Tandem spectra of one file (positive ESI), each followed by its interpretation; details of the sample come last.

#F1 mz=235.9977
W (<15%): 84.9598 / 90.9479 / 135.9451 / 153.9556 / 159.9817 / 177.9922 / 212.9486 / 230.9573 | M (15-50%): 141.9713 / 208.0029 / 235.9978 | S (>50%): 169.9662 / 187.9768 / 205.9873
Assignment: Likely inorganic or metal-containing ion. (p = 0.80). Elutes at 1.3 min.

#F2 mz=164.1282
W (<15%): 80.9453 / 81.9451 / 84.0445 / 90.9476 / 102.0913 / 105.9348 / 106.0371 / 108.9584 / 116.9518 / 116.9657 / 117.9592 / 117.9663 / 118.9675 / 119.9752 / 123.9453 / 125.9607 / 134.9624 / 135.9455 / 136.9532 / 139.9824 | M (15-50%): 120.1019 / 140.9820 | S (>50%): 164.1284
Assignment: C7H18NO3+; most likely C7H18NO3 as [M]+. No structure assigned. Elutes at 0.9 min.

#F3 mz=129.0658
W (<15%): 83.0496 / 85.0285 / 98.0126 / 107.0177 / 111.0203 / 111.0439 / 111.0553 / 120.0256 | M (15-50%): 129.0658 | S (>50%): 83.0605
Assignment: C5H9N2O2+; most likely C5H8N2O2 as [M+H]+. No structure assigned. (p = 0.84). Elutes at 1.1 min.
Annotated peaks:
  129.0658 = C5H9N2O2+ (precursor)
  111.0553 = C5H7N2O+
  85.0285 = C4H5O2+
  83.0605 = C4H7N2+

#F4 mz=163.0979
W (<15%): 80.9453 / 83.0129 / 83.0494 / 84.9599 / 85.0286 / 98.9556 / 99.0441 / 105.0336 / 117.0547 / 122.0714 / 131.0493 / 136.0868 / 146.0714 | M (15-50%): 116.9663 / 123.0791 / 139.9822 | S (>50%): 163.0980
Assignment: Tentative composition C8H11N4+. The call may need more than this one scan. Elutes at 1.4 min.

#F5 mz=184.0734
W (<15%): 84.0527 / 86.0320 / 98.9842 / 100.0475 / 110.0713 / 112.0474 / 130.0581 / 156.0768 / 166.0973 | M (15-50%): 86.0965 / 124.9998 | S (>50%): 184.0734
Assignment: [M]+ of C5H15NO4P: Phosphocholine, C[N+](C)(C)CCOP(=O)([O-])O. This scan alone may not settle the call. (p = 0.90). Elutes at 1.1 min.
Chance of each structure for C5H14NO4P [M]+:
  Phosphocholine, C[N+](C)(C)CCOP(=O)([O-])O: 90%
  none of these: 10%
Annotated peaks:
  184.0734 = C5H15NO4P+ (precursor)
  124.9998 = C2H6O4P+
  98.9842 = H4O4P+
  86.0965 = C5H12N+

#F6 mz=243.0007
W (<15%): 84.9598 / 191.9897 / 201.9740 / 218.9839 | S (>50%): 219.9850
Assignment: Likely inorganic or metal-containing ion. (p = 0.80). Elutes at 0.8 min.

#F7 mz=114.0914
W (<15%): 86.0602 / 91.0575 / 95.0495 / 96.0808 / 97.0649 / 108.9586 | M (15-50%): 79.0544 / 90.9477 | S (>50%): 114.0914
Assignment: [M+H]+ of C6H11NO; best candidate, uncertain: Caprolactam, OC1=NCCCCC1. This scan alone may not settle the call. (p = 0.63). Elutes at 1.4 min.
Chance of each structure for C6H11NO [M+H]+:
  Caprolactam, OC1=NCCCCC1: 63%
  Cyclohexanone oxime, ON=C1CCCCC1: 3%
  none of these: 34%
Annotated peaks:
  114.0914 = C6H12NO+ (precursor)
  97.0649 = C6H9O+
  96.0808 = C6H10N+
  86.0602 = C4H8NO+
  79.0544 = C6H7+

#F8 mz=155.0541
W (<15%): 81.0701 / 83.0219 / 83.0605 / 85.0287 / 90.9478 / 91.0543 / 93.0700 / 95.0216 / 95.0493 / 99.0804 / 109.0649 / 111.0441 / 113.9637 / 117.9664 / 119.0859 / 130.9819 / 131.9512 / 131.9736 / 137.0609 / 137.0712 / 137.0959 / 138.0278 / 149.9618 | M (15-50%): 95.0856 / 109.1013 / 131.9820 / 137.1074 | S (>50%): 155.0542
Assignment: Tentative composition C3H8N4NaO2+. The call may need more than this one scan. Some main peaks are unassigned, so the spectrum may be mixed. Elutes at 1.4 min.

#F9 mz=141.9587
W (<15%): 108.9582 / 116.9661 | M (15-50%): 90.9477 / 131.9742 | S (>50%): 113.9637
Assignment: Likely inorganic or metal-containing ion. (p = 0.80). Elutes at 0.2 min.

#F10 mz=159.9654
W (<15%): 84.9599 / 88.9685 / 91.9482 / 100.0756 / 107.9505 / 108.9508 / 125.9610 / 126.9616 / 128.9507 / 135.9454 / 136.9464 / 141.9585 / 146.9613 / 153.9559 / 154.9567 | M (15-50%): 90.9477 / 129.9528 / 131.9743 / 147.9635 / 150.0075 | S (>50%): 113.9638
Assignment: Likely inorganic or metal-containing ion. (p = 0.80). Elutes at 1.0 min.

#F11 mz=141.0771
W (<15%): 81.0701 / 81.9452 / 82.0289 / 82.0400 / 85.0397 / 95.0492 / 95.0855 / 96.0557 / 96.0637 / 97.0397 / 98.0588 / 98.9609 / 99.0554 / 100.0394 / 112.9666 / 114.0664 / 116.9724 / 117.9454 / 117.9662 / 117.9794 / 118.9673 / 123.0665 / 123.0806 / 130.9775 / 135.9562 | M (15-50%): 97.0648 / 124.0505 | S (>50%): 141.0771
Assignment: C5H9N4O+; most likely C5H8N4O as [M+H]+. No structure assigned. Elutes at 1.0 min.

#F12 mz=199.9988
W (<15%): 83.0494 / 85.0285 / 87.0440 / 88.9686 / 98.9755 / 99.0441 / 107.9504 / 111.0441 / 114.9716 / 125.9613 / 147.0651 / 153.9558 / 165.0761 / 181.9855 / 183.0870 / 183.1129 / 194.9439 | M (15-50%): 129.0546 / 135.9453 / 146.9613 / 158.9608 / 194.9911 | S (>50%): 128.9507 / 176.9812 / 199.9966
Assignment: Likely inorganic or metal-containing ion. (p = 0.80). Elutes at 1.1 min.

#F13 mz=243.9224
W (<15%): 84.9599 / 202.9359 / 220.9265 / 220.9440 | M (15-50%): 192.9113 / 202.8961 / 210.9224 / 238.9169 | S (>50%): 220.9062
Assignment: Likely inorganic or metal-containing ion. (p = 0.80). Elutes at 0.2 min.

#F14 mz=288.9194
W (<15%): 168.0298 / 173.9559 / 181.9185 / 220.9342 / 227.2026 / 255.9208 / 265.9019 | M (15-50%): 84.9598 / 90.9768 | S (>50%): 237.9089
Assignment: Likely inorganic or metal-containing ion. (p = 0.80). Elutes at 0.5 min.

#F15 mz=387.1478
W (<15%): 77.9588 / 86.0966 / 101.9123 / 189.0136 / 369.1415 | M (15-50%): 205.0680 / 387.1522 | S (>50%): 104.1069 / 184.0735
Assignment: Small ions: 104.1069 C5H14NO+, 86.0966 C5H12N+. No formula scored well. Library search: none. Elutes at 1.2 min.

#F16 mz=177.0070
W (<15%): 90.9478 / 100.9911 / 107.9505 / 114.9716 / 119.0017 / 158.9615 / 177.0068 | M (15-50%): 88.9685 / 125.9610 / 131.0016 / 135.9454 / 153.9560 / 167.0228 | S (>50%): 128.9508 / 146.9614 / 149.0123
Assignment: Likely iron adduct ion: FeC2H9N4O2+. (p = 0.91). Elutes at 1.2 min.

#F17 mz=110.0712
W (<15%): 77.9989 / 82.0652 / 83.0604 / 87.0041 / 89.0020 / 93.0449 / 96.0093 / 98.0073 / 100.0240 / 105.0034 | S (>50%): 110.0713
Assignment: C5H8N3+; most likely C5H7N3 as [M+H]+. No structure assigned. Elutes at 1.1 min.

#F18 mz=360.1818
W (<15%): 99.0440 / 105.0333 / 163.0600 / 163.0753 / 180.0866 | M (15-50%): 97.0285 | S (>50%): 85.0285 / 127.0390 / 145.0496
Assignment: [M+NH4]+ of C20H22O5; a weak lead is Di(propylene glycol) dibenzoate, CC(COCC(C)OC(=O)c1ccccc1)OC(=O)c1ccccc1 or something close to it. This scan alone may not settle the call. (p = 0.56). Elutes at 1.3 min.
Chance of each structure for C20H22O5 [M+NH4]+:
  Di(propylene glycol) dibenzoate, CC(COCC(C)OC(=O)c1ccccc1)OC(=O)c1ccccc1: 26%
  2-(2-benzoyloxypropoxy)propyl benzoate, CC(COC(=O)c1ccccc1)OCC(C)OC(=O)c1ccccc1: 13%
  2-(1-benzoyloxypropan-2-yloxy)propyl benzoate, CC(COC(=O)c1ccccc1)OC(C)COC(=O)c1ccccc1: 7%
  3-(3-benzoyloxypropoxy)propyl benzoate, O=C(OCCCOCCCOC(=O)c1ccccc1)c1ccccc1: 4%
  none of these: 50%
Annotated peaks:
  180.0866 = C6H14NO5+
  163.0753 = C10H11O2+
  163.0600 = C6H11O5+
  145.0496 = C6H9O4+
  127.0390 = C6H7O3+
  105.0333 = C7H5O+
  99.0440 = C5H7O2+
  97.0285 = C5H5O2+
  85.0285 = C4H5O2+

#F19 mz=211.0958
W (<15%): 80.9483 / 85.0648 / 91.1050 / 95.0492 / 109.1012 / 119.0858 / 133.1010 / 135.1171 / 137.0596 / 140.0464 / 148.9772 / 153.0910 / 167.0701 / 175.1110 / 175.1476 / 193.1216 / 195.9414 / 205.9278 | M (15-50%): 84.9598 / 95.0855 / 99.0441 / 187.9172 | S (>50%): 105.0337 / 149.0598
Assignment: Tentative composition C11H15O4+. (p = 0.79). Elutes at 0.6 min.
Chance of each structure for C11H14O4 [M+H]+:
  2-(2-Hydroxyethoxy)ethyl benzoate, O=C(OCCOCCO)c1ccccc1: 44%
  none of these: 56%
Annotated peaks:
  167.0701 = C9H11O3+
  153.0910 = C9H13O2+
  149.0598 = C9H9O2+
  137.0596 = C8H9O2+
  133.1010 = C10H13+
  119.0858 = C9H11+
  109.1012 = C8H13+
  105.0337 = C7H5O+
  99.0441 = C5H7O2+
  95.0855 = C7H11+
  95.0492 = C6H7O+
  85.0648 = C5H9O+
